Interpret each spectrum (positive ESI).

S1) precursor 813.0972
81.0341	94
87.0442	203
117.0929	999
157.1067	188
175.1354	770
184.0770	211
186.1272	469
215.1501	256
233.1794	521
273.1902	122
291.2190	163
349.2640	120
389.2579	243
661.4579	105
Unassigned. Eluted at 599 s.

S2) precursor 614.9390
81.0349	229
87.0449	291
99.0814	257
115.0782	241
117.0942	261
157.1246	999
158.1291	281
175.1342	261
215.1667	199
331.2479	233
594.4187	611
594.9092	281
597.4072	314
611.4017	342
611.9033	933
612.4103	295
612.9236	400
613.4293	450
Not annotated. Eluted at 582 s.

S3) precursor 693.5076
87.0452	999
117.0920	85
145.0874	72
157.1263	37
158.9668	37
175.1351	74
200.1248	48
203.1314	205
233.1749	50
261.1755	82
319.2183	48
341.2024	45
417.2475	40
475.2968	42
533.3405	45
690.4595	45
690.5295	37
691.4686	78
Unknown. Eluted at 580 s.

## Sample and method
MS platform: maXis
Run type: blank
Method: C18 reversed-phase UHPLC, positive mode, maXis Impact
Project: SEED - Role of type I and type II natural killer T (NKT) cells in NASH (Non-alcoholic steatohepatitis)
